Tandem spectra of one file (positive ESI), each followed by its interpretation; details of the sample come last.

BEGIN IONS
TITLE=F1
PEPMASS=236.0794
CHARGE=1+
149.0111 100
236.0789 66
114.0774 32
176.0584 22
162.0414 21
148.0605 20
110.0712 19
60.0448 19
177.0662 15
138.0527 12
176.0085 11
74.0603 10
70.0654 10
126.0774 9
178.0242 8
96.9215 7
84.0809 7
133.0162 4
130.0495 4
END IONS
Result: Mass differences fit C2H4O2 to 176.0584. Fragments with one fitting formula: 110.0712 C5H8N3+, 84.0809 C5H10N+, 74.0603 C3H8NO+, 70.0654 C4H8N+, 60.0448 C2H6NO+. tR 0.3 min.

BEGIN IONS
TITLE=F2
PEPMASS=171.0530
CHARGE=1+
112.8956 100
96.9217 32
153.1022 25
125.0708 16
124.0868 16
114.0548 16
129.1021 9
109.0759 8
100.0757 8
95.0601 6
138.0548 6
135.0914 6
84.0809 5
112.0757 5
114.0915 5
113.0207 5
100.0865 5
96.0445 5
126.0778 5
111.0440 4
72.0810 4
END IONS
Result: Tentative composition C5H12KN2O2+. Another ion of the same compound would help confirm this. Much of the strong signal is not assigned to this ion. tR 0.3 min.

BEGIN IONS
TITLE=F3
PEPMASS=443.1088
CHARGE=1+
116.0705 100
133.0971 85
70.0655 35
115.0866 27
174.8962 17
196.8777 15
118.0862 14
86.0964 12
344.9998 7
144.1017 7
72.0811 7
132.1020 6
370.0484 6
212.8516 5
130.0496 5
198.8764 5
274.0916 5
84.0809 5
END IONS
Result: Fragments with one fitting formula: 133.0971 C5H13N2O2+, 132.1020 C6H14NO2+, 130.0496 C5H8NO3+, 118.0862 C5H12NO2+, 116.0705 C5H10NO2+, 115.0866 C5H11N2O+, 86.0964 C5H12N+, 72.0811 C4H10N+, 70.0655 C4H8N+. Ranked ion formulas (unconfirmed): C22H23N2O4S2+ (score 0.34, explains 74%); C21H19N2O9+ (score 0.13, explains 74%). tR 0.3 min.

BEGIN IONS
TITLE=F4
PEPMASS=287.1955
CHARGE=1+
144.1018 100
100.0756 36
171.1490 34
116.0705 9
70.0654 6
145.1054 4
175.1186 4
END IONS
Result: Tentative composition C14H27N2O4+. Estimated probability 0.86. tR 0.3 min.
Fragment ions: 171.1490: C9H19N2O+ | 144.1018: C7H14NO2+ | 116.0705: C5H10NO2+ | 100.0756: C5H10NO+ | 70.0654: C4H8N+

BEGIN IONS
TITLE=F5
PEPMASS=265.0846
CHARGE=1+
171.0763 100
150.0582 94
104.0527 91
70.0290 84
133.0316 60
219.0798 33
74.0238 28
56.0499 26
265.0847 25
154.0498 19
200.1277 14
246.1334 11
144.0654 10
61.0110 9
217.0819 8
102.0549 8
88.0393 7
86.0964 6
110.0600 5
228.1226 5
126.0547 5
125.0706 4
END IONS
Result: Likely CSCCC(NC(=O)CC(N)C(=O)O)C(=O)O (C9H16N2O5S, [M+H]+). Estimated probability 0.79. tR 0.4 min.
Fragment ions: 265.0847: precursor | 219.0798: C8H15N2O3S+ (loss of CH2O2) | 217.0819: C8H13N2O5+ (loss of CH4S) | 171.0763: C7H11N2O3+ (loss of C2H6O2S) | 154.0498: C7H8NO3+ | 150.0582: C5H12NO2S+ (piece *NC(CCSC)C(=O)O) | 144.0654: C6H10NO3+ | 133.0316: C5H9O2S+ (piece *C(CCSC)C(=O)O) | 126.0547: C6H8NO2+ | 125.0706: C6H9N2O+ | 110.0600: C6H8NO+ | 104.0527: C4H10NS+ | 102.0549: C4H8NO2+ | 88.0393: C3H6NO2+ | 86.0964: C5H12N+ | 74.0238: C2H4NO2+ | 70.0290: C3H4NO+ | 61.0110: C2H5S+ | 56.0499: C3H6N+
Possible structures for C9H16N2O5S [M+H]+ (probability): 79% CSCCC(NC(=O)CC(N)C(=O)O)C(=O)O | 21% other

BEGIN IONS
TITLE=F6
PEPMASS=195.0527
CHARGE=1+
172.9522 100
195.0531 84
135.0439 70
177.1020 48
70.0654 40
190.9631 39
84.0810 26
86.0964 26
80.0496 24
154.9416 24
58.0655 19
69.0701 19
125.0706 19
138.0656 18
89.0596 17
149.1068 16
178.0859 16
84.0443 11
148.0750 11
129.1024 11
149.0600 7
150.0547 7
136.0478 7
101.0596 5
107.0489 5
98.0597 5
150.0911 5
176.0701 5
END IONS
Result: Fragments with one fitting formula: 89.0596 C4H9O2+, 86.0964 C5H12N+, 84.0810 C5H10N+, 84.0443 C4H6NO+, 80.0496 C5H6N+, 70.0654 C4H8N+, 58.0655 C3H8N+. tR 0.4 min.

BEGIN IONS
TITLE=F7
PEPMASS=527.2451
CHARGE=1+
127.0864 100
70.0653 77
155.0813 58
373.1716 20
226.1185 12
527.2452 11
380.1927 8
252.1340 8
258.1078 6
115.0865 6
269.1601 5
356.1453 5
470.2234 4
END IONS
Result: Fragments with one fitting formula: 155.0813 C7H11N2O2+, 127.0864 C6H11N2O+, 115.0865 C5H11N2O+, 70.0653 C4H8N+. Ranked ion formulas (unconfirmed): C22H35N6O9+ (score 0.18, explains 98%). tR 0.4 min.

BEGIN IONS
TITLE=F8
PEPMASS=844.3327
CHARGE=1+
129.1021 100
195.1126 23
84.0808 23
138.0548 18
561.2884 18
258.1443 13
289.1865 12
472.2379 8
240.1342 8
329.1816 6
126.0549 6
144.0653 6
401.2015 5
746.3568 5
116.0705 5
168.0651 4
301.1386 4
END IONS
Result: [M+H]+ of C31H54N7O18P; probably CC(=O)NC1C(OP(=O)(O)O)OC(CO)C(O)C1OC(C)C(=O)NC(C)C(=O)NC(CCC(=O)NC(CCCCN)C(=O)NC(C)C(=O)NC(C)C(=O)O)C(=O)O or a near isomer. Estimated probability 0.73. tR 0.4 min.
Fragment ions: 746.3568: C31H52N7O14+ (loss of H3PO4) | 289.1865: C12H25N4O4+ | 144.0653: C6H10NO3+ | 138.0548: C7H8NO2+ | 129.1021: C6H13N2O+ | 126.0549: C6H8NO2+ | 116.0705: C5H10NO2+ | 84.0808: C5H10N+
Possible structures for C31H54N7O18P [M+H]+ (probability): 73% CC(=O)NC1C(OP(=O)(O)O)OC(CO)C(O)C1OC(C)C(=O)NC(C)C(=O)NC(CCC(=O)NC(CCCCN)C(=O)NC(C)C(=O)NC(C)C(=O)O)C(=O)O | 27% other

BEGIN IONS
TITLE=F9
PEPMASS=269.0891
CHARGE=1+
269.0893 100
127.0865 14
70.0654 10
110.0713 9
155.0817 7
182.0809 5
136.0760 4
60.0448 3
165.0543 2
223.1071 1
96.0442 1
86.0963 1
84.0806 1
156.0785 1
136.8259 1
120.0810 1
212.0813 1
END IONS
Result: Tentative composition C10H18KN2O4+. Another ion of the same compound would help confirm this. Estimated probability 0.50. tR 0.4 min.
Fragment ions: 269.0893: precursor | 182.0809: C9H12NO3+ (loss of CH6KNO) | 165.0543: C9H9O3+ | 156.0785: C6H15KNO+ | 155.0817: C7H11N2O2+ | 136.0760: C8H10NO+ | 127.0865: C6H11N2O+ | 120.0810: C8H10N+ | 96.0442: C5H6NO+ | 86.0963: C5H12N+ | 84.0806: C5H10N+ | 70.0654: C4H8N+ | 60.0448: C2H6NO+

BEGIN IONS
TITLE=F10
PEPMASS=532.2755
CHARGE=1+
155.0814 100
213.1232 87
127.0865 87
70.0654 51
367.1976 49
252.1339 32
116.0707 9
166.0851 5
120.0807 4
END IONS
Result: Tentative composition C26H38N5O7+. Estimated probability 0.62. tR 0.5 min.
Fragment ions: 367.1976: C17H27N4O5+ | 252.1339: C12H18N3O3+ | 213.1232: C10H17N2O3+ | 155.0814: C7H11N2O2+ | 127.0865: C6H11N2O+ | 120.0807: C8H10N+ | 116.0707: C5H10NO2+ | 70.0654: C4H8N+

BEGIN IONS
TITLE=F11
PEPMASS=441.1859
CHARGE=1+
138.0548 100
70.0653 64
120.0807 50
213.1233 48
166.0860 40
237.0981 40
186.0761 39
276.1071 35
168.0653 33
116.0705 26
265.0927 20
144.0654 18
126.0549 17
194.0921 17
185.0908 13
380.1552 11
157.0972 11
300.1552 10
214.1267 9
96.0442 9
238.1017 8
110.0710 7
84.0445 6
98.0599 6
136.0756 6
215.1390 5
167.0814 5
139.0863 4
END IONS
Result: C20H29N2O9+; most likely C20H28N2O9 as [M+H]+. No structure assigned. Estimated probability 0.73. tR 0.5 min.
Fragment ions: 276.1071: C11H18NO7+ | 265.0927: C10H17O8+ | 215.1390: C10H19N2O3+ | 213.1233: C10H17N2O3+ | 186.0761: C8H12NO4+ | 168.0653: C8H10NO3+ | 167.0814: C8H11N2O2+ | 166.0860: C9H12NO2+ | 157.0972: C7H13N2O2+ | 144.0654: C6H10NO3+ | 139.0863: C7H11N2O+ | 138.0548: C7H8NO2+ | 136.0756: C8H10NO+ | 126.0549: C6H8NO2+ | 120.0807: C8H10N+ | 116.0705: C5H10NO2+ | 98.0599: C5H8NO+ | 96.0442: C5H6NO+ | 84.0445: C4H6NO+ | 70.0653: C4H8N+
Possible structures for C20H28N2O9 [M+H]+ (probability): 12% CC(=O)NC1C(O)OC(CO)C(O)C1OC(C)C(=O)NC(Cc1ccccc1)C(=O)O (in silico) | 88% other

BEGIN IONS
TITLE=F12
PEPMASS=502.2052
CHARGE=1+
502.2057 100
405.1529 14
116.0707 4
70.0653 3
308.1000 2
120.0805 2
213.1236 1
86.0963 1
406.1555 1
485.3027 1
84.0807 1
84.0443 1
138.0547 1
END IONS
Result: [M+K]+ of C22H33N5O6; a weak lead is NCC(=O)N1CCCC1C(=O)N1CCCC1C(=O)N1CCCC1C(=O)N1CCCC1C(=O)O or something close to it. Another ion of the same compound would help confirm this. Estimated probability 0.67. tR 0.5 min.
Fragment ions: 502.2057: precursor | 405.1529: C17H26KN4O5+ (loss of C5H7NO) | 213.1236: C10H17N2O3+ | 138.0547: C7H8NO2+ | 120.0805: C8H10N+ | 116.0707: C5H10NO2+ | 86.0963: C5H12N+ | 84.0807: C5H10N+ | 84.0443: C4H6NO+ | 70.0653: C4H8N+

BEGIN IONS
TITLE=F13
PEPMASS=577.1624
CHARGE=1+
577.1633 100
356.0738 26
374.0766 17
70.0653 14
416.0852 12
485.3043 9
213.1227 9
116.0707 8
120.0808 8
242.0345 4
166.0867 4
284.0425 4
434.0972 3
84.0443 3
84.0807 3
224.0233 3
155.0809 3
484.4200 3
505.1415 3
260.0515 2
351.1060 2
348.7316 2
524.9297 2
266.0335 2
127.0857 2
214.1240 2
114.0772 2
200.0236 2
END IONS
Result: C21H34KN2O14+; most likely C21H34N2O14 as [M+K]+. No structure assigned. Another ion of the same compound would help confirm this. Estimated probability 0.85. tR 0.5 min.
Fragment ions: 577.1633: precursor | 505.1415: C18H30KN2O12+ (loss of C3H4O2) | 434.0972: C19H23KO9+• | 416.0852: C19H21KO8+• | 356.0738: C13H19KNO8+ | 351.1060: C12H24KO9+ | 284.0425: C14H8N2O5+• | 242.0345: C12H11KO3+• | 224.0233: C12H9KO2+• | 213.1227: C10H17N2O3+ | 166.0867: C9H12NO2+ | 155.0809: C7H11N2O2+ | 127.0857: C6H11N2O+ | 120.0808: C8H10N+ | 116.0707: C5H10NO2+ | 84.0807: C5H10N+ | 84.0443: C4H6NO+ | 70.0653: C4H8N+

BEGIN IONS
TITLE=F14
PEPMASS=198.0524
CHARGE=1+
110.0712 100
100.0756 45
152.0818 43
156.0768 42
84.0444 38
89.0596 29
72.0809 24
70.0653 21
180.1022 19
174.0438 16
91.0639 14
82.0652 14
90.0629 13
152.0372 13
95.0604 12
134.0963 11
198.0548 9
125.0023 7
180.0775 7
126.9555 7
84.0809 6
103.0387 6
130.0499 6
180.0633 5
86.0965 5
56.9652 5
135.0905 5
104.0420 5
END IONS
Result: Tentative composition C7H13KNO3+. Another ion of the same compound would help confirm this. tR 0.5 min.

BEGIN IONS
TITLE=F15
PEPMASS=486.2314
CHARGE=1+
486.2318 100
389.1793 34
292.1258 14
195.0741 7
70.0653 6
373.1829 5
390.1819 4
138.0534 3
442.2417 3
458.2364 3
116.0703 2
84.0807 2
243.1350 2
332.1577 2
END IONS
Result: [M+Na]+ of C22H33N5O6; probably NCC(=O)N1CCCC1C(=O)N1CCCC1C(=O)N1CCCC1C(=O)N1CCCC1C(=O)O or a near isomer. Likely class: Polypeptides. Estimated probability 0.75. tR 0.5 min.
Fragment ions: 486.2318: precursor | 458.2364: C21H33N5NaO5+ (loss of CO) | 442.2417: C21H33N5NaO4+ (loss of CO2) | 389.1793: C17H26N4NaO5+ (loss of C5H7NO) | 373.1829: C17H26N4NaO4+ | 243.1350: C14H20NaO2+ | 195.0741: C7H12N2NaO3+ | 116.0703: C5H10NO2+ | 84.0807: C5H10N+ | 70.0653: C4H8N+
Possible structures for C22H33N5O6 [M+Na]+ (probability): 75% NCC(=O)N1CCCC1C(=O)N1CCCC1C(=O)N1CCCC1C(=O)N1CCCC1C(=O)O | 25% other

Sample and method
Source: Homo sapiens
Instrument: Q Exactive
Preparation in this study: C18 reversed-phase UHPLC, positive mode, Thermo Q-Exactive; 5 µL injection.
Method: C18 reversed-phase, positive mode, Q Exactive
Time: 19:00
Data set: SEED - - part 1 Jan 2018
Accession: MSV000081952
